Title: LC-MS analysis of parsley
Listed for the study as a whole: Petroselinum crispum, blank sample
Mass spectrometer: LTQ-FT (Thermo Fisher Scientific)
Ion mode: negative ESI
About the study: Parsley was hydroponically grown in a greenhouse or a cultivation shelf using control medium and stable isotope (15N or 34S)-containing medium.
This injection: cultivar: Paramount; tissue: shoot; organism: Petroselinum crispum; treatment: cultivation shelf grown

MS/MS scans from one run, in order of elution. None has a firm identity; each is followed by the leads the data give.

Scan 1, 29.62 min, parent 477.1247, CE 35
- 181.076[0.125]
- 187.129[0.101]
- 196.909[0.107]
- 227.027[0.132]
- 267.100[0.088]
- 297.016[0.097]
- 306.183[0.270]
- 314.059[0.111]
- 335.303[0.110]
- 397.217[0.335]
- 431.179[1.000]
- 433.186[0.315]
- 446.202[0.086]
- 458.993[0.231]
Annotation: Best ion formula, uncertain: C19H25O14-. A better scan would help confirm this. Some main peaks are unassigned, so the spectrum may be mixed.

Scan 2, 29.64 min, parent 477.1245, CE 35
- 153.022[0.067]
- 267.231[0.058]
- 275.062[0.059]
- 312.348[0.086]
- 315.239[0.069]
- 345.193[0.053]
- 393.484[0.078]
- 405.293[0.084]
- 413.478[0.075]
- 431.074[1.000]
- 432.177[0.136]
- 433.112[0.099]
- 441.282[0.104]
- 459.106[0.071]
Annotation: Best ion formula, uncertain: C19H25O14-. A better scan would help confirm this. Some main peaks are unassigned, so the spectrum may be mixed.

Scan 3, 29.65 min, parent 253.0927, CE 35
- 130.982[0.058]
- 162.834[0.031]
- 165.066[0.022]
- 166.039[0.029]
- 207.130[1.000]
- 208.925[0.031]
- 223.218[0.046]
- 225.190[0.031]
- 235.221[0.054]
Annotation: Best ion formula, uncertain: C9H17O8-. Some main peaks are unassigned, so the spectrum may be mixed.

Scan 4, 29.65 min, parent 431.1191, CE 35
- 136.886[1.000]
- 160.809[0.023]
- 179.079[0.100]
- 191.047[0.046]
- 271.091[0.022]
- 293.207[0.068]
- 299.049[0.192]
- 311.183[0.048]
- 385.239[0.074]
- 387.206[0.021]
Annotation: Ion formula C18H23O12-; adduct and structure open. A better scan would help confirm this. Some main peaks are unassigned, so the spectrum may be mixed.

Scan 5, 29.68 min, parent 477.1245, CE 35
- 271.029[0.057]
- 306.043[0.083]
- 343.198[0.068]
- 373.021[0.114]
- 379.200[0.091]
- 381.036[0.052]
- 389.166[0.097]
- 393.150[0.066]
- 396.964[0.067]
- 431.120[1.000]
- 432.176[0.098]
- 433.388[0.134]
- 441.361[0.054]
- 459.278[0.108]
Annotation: Best ion formula, uncertain: C19H25O14-. (p = 0.70).
Fragment ions: 431.120 = C18H23O12- (loss of CH2O2)

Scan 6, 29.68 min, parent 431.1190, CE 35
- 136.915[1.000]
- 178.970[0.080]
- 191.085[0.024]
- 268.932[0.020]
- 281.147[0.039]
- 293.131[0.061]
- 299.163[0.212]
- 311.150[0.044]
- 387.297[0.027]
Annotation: Ion formula C18H23O12-; adduct and structure open. A better scan would help confirm this. Some main peaks are unassigned, so the spectrum may be mixed.

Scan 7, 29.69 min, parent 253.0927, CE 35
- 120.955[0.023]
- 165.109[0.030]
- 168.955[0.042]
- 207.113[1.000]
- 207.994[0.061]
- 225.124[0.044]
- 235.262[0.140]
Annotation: Best ion formula, uncertain: C9H17O8-. Some main peaks are unassigned, so the spectrum may be mixed.

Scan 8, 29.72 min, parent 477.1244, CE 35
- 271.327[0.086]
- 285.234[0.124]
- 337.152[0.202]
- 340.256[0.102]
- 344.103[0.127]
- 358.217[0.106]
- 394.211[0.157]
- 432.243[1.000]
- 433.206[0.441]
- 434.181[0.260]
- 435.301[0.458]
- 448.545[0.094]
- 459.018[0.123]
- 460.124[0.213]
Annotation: Best ion formula, uncertain: C19H25O14-. A better scan would help confirm this. Some main peaks are unassigned, so the spectrum may be mixed.

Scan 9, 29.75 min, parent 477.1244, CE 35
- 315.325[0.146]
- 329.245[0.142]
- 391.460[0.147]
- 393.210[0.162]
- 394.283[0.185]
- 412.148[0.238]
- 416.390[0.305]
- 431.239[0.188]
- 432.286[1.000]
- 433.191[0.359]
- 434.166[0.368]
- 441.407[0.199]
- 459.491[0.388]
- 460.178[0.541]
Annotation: Best ion formula, uncertain: C19H25O14-. A better scan would help confirm this. Some main peaks are unassigned, so the spectrum may be mixed.

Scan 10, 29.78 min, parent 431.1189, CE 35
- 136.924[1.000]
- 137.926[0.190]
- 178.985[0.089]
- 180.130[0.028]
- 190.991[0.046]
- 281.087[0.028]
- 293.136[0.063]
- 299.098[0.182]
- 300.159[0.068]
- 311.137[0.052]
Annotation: Ion formula C18H23O12-; adduct and structure open. A better scan would help confirm this. Some main peaks are unassigned, so the spectrum may be mixed.

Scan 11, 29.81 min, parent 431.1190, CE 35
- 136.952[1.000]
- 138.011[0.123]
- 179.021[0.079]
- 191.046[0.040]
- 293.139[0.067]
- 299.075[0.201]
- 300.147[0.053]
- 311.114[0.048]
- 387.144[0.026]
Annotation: Ion formula C18H23O12-; adduct and structure open. A better scan would help confirm this. Some main peaks are unassigned, so the spectrum may be mixed.

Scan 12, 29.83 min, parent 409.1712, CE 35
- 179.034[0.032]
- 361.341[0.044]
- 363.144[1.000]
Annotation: Best ion formula, uncertain: C17H29O11-. A better scan would help confirm this. Some main peaks are unassigned, so the spectrum may be mixed.

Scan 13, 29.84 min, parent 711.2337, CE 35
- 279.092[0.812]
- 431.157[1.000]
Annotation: Candidate ion formulas, none certain: C33H45O13P2- (85% of fragment height).

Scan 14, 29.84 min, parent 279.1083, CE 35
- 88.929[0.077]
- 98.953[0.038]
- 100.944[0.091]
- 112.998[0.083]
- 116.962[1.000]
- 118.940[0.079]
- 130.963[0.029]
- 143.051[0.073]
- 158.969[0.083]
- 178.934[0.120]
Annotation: Ion formula C11H19O8-; adduct and structure open. A better scan would help confirm this. Some main peaks are unassigned, so the spectrum may be mixed.

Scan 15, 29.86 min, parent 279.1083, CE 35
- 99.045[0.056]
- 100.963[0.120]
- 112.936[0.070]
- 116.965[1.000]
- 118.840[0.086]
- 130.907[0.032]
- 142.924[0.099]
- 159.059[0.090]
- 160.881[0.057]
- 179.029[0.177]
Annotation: Ion formula C11H19O8-; adduct and structure open. A better scan would help confirm this. Some main peaks are unassigned, so the spectrum may be mixed.
